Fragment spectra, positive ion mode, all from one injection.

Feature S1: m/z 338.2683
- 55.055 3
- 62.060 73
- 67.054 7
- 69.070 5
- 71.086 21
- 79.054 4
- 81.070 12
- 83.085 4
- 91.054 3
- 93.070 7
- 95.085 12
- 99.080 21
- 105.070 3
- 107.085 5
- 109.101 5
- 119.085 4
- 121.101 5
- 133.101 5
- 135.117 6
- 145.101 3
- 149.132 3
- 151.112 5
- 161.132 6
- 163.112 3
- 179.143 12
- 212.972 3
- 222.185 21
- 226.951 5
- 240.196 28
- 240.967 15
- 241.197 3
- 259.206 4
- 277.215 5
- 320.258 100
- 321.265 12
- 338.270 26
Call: Losses from the precursor: H2O to 320.258. Probably NAE 18:3;O, C20H35NO3, as [M+H]+. Estimated probability 0.82. It comes off at 5.8 min.

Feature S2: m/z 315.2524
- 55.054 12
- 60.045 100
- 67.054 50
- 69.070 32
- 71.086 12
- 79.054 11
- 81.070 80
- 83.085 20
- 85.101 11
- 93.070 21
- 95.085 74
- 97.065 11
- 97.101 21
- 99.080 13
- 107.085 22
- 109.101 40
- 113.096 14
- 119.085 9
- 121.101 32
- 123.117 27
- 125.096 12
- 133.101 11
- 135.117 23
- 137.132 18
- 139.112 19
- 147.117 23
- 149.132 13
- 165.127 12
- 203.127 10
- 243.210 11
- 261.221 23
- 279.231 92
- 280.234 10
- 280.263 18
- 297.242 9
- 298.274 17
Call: Losses from the precursor: 2 H2O to 279.231, 3 H2O to 261.221. Ion formula C18H35O4+; adduct and structure open. Estimated probability 1.00. It comes off at 5.8 min.

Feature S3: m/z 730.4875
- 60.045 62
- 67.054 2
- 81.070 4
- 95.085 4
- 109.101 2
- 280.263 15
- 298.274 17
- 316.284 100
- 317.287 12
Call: Formula candidates: C42H68NO9+, score 0.77. If right, neutral C42H67NO9, [M+H]+. Under C42H68NO9+: main product ions: 316.284 C18H38NO3+, 298.274 C18H36NO2+, 60.045 C2H6NO+. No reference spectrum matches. It comes off at 5.7 min.

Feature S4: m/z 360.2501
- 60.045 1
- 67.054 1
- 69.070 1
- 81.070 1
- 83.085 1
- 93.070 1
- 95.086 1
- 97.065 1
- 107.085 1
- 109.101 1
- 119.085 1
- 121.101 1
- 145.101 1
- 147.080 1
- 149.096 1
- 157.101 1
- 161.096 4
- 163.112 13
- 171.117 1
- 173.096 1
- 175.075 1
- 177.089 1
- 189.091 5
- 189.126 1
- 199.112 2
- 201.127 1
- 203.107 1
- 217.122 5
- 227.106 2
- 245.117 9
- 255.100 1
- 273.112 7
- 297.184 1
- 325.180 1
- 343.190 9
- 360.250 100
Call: Tentative composition C20H35NNaO3+. Another ion of the same compound would help confirm this. It comes off at 5.9 min.

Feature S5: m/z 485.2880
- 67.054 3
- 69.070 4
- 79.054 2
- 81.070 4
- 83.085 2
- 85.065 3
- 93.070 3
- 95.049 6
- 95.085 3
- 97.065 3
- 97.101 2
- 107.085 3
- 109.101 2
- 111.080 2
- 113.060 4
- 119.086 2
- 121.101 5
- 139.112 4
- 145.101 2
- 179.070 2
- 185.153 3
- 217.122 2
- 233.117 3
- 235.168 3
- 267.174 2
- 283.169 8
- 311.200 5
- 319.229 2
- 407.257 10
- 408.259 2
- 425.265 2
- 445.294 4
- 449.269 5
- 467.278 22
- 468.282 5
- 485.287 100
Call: Losses from the precursor: H2O to 467.278. Ion formula C29H41O6+; adduct and structure open. This scan alone may not settle the call. Estimated probability 0.92. It comes off at 5.8 min.

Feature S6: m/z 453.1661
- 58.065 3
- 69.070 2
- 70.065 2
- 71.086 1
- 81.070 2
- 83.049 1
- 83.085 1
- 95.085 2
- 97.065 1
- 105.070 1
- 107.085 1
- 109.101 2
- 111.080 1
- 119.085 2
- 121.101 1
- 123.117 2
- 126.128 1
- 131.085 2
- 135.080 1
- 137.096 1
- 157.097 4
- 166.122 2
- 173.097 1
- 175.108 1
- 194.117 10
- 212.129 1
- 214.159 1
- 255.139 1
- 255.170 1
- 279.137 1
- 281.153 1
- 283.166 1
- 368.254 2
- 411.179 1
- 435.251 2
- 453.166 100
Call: Low-mass fragments fit 157.097 C7H13N2O2+, 119.085 C9H11+, 70.065 C4H8N+, 69.070 C5H9+, 58.065 C3H8N+. Often a marker: 70.065 (proline immonium); isomers are possible. Formula candidates: C25H21N6O3+, score 0.11. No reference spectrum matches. It comes off at 5.7 min.

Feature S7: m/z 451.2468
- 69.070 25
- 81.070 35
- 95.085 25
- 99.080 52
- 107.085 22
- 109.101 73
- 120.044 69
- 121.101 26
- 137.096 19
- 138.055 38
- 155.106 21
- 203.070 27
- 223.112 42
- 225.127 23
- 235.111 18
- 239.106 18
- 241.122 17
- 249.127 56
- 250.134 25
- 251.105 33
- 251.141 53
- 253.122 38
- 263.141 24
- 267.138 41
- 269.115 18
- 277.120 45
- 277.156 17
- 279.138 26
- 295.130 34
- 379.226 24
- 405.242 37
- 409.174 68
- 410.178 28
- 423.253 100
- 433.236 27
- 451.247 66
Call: Losses from the precursor: H2O to 433.236, CO to 423.253, CH2O2 to 405.242. Tentative composition C28H35O5+. Another ion of the same compound would help confirm this. Estimated probability 0.88. It comes off at 5.9 min.

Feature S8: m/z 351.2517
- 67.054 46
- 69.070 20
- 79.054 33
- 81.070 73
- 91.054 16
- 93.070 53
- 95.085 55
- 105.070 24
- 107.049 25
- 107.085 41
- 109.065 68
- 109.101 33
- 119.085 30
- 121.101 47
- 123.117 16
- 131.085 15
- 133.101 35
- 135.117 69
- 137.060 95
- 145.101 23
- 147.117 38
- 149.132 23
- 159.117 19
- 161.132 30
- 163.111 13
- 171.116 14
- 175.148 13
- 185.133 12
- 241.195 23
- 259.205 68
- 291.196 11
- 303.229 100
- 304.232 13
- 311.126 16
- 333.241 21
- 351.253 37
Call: Losses from the precursor: H2O to 333.241. Peaks explained: 137.060 C8H9O2+, 135.117 C10H15+, 109.065 C7H9O+, 81.070 C6H9+. Ion formula C21H35O4+; adduct and structure open. Estimated probability 1.00. It comes off at 5.8 min.

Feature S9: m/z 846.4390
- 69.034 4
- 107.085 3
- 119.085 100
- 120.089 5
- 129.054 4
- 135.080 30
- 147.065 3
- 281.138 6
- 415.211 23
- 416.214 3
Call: Tentatively Dimethyldibenzylidene sorbitol, Cc1ccc(C2OC3COC(c4ccc(C)c(C)c4)OC3C(C(O)CO)O2)cc1C or a related isomer (C24H30O6, [2M+NH4]+). Another ion of the same compound would help confirm this. Estimated probability 0.52. It comes off at 5.8 min.

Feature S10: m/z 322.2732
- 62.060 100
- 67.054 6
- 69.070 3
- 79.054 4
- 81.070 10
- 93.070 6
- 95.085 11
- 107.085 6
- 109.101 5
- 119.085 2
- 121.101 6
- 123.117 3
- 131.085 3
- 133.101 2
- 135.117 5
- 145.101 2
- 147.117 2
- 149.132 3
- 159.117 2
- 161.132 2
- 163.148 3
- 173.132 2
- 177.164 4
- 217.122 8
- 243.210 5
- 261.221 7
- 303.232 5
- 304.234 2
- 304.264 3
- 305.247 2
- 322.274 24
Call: A weak lead: NAE 18:3, C20H35NO2, [M+H]+. Estimated probability 0.97. It comes off at 5.7 min.

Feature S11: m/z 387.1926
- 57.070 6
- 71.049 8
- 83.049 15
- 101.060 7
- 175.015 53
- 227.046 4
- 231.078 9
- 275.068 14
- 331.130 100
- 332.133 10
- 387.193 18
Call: Losses from the precursor: C4H8 to 331.130. Assigned ions: 101.060 C5H9O2+, 83.049 C5H7O+, 71.049 C4H7O+. Tentative composition C21H27N2O5+. It comes off at 5.8 min.

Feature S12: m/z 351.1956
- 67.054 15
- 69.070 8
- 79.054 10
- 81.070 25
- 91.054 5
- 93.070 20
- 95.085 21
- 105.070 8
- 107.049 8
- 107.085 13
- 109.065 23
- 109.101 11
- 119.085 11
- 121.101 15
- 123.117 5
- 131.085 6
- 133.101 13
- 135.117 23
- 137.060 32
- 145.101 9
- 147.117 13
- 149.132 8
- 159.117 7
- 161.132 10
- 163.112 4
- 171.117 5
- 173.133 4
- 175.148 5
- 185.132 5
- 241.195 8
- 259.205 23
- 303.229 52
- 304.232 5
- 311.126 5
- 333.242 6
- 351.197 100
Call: Tentative composition C23H27O3+. This scan alone may not settle the call. Estimated probability 0.77. It comes off at 5.8 min.

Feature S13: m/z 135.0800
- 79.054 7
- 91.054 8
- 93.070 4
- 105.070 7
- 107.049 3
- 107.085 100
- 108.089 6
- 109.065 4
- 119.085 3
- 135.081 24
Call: Losses from the precursor: CO to 107.085. Likely formula C9H10O ([M+H]+, ion C9H11O+). Estimated probability 0.88. It comes off at 5.7 min.
Candidates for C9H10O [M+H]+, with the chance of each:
15% 3,4-Dimethylbenzaldehyde, Cc1ccc(C=O)cc1C
7% 2,4-Dimethylbenzaldehyde, Cc1ccc(C=O)c(C)c1
4% 3,5-Dimethylbenzaldehyde, Cc1cc(C)cc(C=O)c1
74% not listed

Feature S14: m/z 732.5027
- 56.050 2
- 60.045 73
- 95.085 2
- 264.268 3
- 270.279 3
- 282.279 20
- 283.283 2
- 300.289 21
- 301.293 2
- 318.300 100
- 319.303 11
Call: Formula candidates: C42H70NO9+, score 0.56. If right, neutral C42H69NO9, [M+H]+. Under C42H70NO9+: fragments: 318.300 C18H40NO3+, 300.289 C18H38NO2+, 282.279 C18H36NO+, 60.045 C2H6NO+. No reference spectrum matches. It comes off at 5.9 min.

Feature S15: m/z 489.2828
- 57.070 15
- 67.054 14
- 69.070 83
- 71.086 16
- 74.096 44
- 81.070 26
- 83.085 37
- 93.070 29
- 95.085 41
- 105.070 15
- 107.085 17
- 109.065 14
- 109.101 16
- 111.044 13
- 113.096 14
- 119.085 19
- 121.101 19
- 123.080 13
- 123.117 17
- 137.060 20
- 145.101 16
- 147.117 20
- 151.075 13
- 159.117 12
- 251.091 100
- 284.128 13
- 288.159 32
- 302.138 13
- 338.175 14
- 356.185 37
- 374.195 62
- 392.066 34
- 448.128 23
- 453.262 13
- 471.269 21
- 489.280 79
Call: Losses from the precursor: 2 H2O to 453.262. Low-mass fragments fit 95.085 C7H11+, 93.070 C7H9+, 83.085 C6H11+, 74.096 C4H12N+, 69.070 C5H9+. Formula: undetermined. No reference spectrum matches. It comes off at 5.8 min.

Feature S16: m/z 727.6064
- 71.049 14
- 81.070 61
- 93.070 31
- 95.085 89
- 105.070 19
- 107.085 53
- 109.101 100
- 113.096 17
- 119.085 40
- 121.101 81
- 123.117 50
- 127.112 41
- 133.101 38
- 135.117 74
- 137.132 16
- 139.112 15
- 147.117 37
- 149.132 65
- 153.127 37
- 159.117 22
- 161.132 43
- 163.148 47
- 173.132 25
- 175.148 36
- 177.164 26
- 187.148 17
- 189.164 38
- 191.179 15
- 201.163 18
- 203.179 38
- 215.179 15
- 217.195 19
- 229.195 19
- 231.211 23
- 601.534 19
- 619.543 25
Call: Formula candidates: C43H83O8+, score 0.80. If right, neutral C43H82O8, [M+H]+. Under C43H83O8+: fragments: 149.132 C11H17+, 135.117 C10H15+, 109.101 C8H13+, 107.085 C8H11+, 95.085 C7H11+, 81.070 C6H9+. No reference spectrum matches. It comes off at 5.8 min.

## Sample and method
Sample origin: Alternaria
MS platform: Q Exactive
Run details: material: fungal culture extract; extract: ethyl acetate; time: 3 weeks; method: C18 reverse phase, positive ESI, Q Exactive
Study: Chemical and Genetic Fungal Diversity
MassIVE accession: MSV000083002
